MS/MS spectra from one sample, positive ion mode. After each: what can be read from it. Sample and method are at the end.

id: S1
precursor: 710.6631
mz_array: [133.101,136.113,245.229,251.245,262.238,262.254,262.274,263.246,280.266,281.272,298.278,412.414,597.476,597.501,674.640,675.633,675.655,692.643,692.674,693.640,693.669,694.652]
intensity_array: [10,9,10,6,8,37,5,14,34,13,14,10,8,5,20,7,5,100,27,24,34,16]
The ion is C44H88NO5+. A better scan would help confirm this. It comes off at 6.2 min. CE 20.

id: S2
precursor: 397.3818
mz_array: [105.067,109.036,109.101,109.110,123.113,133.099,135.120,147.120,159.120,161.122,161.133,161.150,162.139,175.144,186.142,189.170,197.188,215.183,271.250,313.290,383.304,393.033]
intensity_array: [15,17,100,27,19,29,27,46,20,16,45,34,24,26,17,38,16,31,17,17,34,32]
The ion is C29H49+. May be an in-source fragment. Much of the strong signal is not assigned to this ion. It comes off at 6.2 min. CE 20.

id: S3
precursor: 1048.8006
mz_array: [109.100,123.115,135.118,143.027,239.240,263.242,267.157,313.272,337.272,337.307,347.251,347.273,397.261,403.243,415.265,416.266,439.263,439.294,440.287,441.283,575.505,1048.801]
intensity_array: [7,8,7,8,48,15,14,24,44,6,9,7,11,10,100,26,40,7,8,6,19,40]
assignment: [null,null,"C10H15+",null,null,null,"C15H23O4+","C19H37O3+","C21H37O3+",null,null,"C26H35+",null,"C31H31+","C29H35O2+",null,"C31H35O2+",null,"C20H42NO9+","C24H41O7+",null,"C61H110NO12+ precursor"]
Ion C61H110NO12+, likely [M+NH4]+ of C61H106O12; structure open. Likely class: Organooxygen compounds. It comes off at 6.2 min. CE 20.
Possible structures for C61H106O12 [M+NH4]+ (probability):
  CCCCCC=CCC=CCCCCCCCC(=O)OCC(COC1OC(C(=O)O)C(O)C(O)C1OC(=O)CCCCCCCC=CCC=CCCCCC)OC(=O)CCCCCCCCCCCCCCC (0.14)
  CCCCCC=CCC=CCCCCCCCC(=O)OCC(COC1OC(C(=O)O)C(O)C(O)C1OC(=O)CCCCCCCCCCCCCCC)OC(=O)CCCCCCCC=CCC=CCCCCC (0.06)
  something else (0.80)

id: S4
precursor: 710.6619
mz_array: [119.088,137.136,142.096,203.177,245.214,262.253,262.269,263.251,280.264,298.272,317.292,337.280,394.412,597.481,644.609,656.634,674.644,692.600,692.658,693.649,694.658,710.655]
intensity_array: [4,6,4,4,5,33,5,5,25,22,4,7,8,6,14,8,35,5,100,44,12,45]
assignment: [null,null,null,null,null,"C18H32N+",null,null,"C18H34NO+",null,null,null,null,null,"C43H80O3+•","C44H82NO2+ (loss of 3 H2O)","C44H84NO3+ (loss of 2 H2O)",null,"C44H86NO4+ (loss of H2O)",null,null,null]
Ion C44H88NO5+, likely [M+H]+ of C44H87NO5; structure open. Likely class: Sphingolipids. It comes off at 6.2 min. CE 20.

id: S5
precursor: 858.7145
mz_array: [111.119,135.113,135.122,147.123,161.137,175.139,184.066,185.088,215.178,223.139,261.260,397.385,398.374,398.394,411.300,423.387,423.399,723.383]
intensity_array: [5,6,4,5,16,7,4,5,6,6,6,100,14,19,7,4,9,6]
assignment: [null,null,null,null,null,null,null,null,"C16H23+",null,null,"C29H49+",null,null,null,null,"C31H51+",null]
Ion C53H96NO7+, likely [M+NH4]+ of C53H92O7; structure open. Likely class: Steroids and steroid derivatives. It comes off at 6.2 min. CE 20.
Possible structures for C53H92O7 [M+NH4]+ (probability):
  Sitoindoside II, CCCCCCCCC=CCCCCCCCC(=O)OCC1OC(OC2CCC3(C)C(=CCC4C3CCC3(C)C(C(C)CCC(CC)C(C)C)CCC43)C2)C(O)C(O)C1O (0.22)
  CCCCCCCCCCCCCCCCCCC(=O)OCC1OC(OC2CCC3(C)C(=CCC4C3CCC3(C)C(C(C)C=CC(C)C(C)C)CCC43)C2)C(O)C(O)C1O (0.06)
  CCCCCCCCCC=CCCCCCCCC(=O)OCC1OC(OC2CCC3(C)C(=CCC4C3CCC3(C)C(C(C)CCC(C)C(C)C)CCC43)C2)C(O)C(O)C1O (0.06)
  C=C(C)C(CC)CCC(C)C1CCC2C3CC=C4CC(OC5OC(COC(=O)CCCCCCCCCCCCCCCCC)C(O)C(O)C5O)CCC4(C)C3CCC12C (0.03)
  something else (0.63)

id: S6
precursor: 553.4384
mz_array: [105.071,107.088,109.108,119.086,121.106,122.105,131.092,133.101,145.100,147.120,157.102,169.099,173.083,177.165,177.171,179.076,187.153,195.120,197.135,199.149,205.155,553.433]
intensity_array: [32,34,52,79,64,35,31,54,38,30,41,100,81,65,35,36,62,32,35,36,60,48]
Ion formula probably C40H57O+. A better scan would help confirm this. Much of the strong signal is not assigned to this ion. It comes off at 6.2 min. CE 20.

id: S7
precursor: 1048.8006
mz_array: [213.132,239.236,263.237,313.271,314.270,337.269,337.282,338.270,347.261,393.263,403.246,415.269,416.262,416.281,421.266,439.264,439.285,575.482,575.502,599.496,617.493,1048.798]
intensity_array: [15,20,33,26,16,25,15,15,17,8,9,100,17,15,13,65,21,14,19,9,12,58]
assignment: [null,"C16H31O+","C18H31O+",null,"C18H36NO3+",null,null,"C20H36NO3+","C25H33N+•","C23H37O5+","C24H35O5+","C22H39O7+","C21H38NO7+","C25H38NO4+",null,"C31H35O2+","C28H39O4+",null,null,null,null,"C61H110NO12+ precursor"]
Ion C61H110NO12+, likely [M+NH4]+ of C61H106O12; structure open. It comes off at 6.2 min. CE 20.
Possible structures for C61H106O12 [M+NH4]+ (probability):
  CCCCCC=CCC=CCCCCCCCC(=O)OCC(COC1OC(C(=O)O)C(O)C(O)C1OC(=O)CCCCCCCC=CCC=CCCCCC)OC(=O)CCCCCCCCCCCCCCC (0.14)
  CCCCCC=CCC=CCCCCCCCC(=O)OCC(COC1OC(C(=O)O)C(O)C(O)C1OC(=O)CCCCCCCCCCCCCCC)OC(=O)CCCCCCCC=CCC=CCCCCC (0.06)
  something else (0.80)

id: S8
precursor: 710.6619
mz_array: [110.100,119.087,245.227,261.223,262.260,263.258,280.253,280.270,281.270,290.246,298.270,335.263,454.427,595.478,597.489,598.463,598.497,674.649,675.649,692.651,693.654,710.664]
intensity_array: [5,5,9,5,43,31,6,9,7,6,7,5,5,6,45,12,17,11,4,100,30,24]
Ion formula probably C44H88NO5+. A better scan would help confirm this. Much of the strong signal is not assigned to this ion. It comes off at 6.2 min. CE 20.

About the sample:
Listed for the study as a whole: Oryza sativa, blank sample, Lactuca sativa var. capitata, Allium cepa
Mass spectrometer: Waters Xevo G2 Q-Tof
This injection: cultivar: Steady classic; tissue: leaf, stem; organism: Lactuca sativa var. capitata; growth med: soil (Bonsol II, promix and vermiculite)
Data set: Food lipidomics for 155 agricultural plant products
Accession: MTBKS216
